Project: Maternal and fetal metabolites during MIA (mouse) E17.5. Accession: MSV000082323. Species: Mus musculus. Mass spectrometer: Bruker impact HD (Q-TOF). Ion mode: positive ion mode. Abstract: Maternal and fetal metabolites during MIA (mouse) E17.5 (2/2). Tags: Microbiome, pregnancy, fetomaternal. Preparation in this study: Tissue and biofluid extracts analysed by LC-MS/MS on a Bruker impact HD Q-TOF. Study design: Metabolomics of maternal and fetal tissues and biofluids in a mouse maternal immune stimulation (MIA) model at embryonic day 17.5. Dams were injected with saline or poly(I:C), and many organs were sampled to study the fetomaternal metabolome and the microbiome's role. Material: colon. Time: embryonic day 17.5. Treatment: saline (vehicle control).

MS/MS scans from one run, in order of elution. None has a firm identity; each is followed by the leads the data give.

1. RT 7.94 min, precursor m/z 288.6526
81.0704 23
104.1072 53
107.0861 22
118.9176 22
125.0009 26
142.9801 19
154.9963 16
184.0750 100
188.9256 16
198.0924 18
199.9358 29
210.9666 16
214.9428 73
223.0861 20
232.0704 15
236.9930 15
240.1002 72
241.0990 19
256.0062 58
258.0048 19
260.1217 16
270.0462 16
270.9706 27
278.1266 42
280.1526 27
Small ions: 81.0704 C6H9+.

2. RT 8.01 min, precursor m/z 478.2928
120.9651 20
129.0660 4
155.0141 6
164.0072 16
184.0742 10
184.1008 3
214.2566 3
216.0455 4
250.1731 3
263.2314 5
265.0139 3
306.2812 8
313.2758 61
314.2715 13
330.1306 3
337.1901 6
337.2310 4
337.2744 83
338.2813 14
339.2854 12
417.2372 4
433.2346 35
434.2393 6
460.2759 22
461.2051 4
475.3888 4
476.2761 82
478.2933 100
Ion formula probably C23H45NO7P+. Class: Glycerophospholipids.
Annotated peaks: 184.0742 C5H15NO4P+; 306.2812 C20H36NO+; 313.2758 C19H37O3+; 314.2715 C18H36NO3+; 337.2744 C21H37O3+; 478.2933 C23H45NO7P+ (precursor)

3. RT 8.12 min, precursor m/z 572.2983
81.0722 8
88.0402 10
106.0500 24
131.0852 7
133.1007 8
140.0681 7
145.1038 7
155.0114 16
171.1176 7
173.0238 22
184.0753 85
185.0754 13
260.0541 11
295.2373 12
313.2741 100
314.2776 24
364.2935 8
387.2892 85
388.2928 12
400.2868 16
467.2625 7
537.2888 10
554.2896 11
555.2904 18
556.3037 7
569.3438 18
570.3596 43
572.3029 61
Likely the lipid LPS 22:5 (C28H46NO9P, [M+H]+).
Annotated peaks: 88.0402 C3H6NO2+; 106.0500 C3H8NO3+; 131.0852 C10H11+; 155.0114 C3H8O5P+; 171.1176 C13H15+; 260.0541 C6H15NO8P+; 313.2741 C19H37O3+; 387.2892 C25H39O3+; 400.2868 C25H38NO3+; 554.2896 C28H45NO8P+; 572.3029 C28H47NO9P+ (precursor)

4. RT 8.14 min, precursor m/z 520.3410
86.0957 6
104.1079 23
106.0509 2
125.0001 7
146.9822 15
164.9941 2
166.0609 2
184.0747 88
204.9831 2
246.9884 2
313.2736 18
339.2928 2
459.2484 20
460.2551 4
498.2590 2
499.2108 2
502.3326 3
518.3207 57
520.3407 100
Ion C26H51NO7P+, likely [M+H]+ of C26H50NO7P; structure open. Class: Glycerophospholipids.
Annotated peaks: 104.1079 C5H14NO+; 125.0001 C2H6O4P+; 184.0747 C5H15NO4P+; 313.2736 C19H37O3+; 520.3407 C26H51NO7P+ (precursor)

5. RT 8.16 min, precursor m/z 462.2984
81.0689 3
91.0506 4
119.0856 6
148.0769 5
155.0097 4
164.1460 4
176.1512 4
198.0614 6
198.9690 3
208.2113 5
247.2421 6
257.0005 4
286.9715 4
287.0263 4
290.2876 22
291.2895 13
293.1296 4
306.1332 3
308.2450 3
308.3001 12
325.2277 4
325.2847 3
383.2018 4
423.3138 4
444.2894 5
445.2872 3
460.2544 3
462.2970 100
Ion formula probably C23H45NO6P+. This scan alone may not settle the call.

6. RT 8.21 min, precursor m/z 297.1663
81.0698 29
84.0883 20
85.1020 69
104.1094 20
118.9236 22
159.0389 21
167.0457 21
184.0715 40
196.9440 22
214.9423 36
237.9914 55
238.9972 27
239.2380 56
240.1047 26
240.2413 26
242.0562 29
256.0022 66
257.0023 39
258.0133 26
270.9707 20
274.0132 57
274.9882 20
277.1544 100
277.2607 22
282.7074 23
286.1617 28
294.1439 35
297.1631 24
Small ions: 85.1020 C6H13+, 81.0698 C6H9+.

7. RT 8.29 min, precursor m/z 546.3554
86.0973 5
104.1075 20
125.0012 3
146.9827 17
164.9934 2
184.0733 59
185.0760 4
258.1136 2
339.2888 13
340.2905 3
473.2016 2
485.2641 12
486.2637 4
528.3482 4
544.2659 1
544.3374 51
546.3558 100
Ion formula probably C26H54NNaO7P+. This scan alone may not settle the call.
Annotated peaks: 86.0973 C5H12N+; 104.1075 C5H14NO+; 146.9827 C2H5NaO4P+; 339.2888 C19H40NaO3+; 546.3558 C26H54NNaO7P+ (precursor)

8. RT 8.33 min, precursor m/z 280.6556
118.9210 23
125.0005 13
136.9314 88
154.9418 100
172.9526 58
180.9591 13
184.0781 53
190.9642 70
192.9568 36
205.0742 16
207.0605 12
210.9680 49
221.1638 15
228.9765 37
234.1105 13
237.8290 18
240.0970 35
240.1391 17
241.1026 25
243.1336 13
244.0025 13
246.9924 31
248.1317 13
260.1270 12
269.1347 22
Likely inorganic or metal-containing ion.
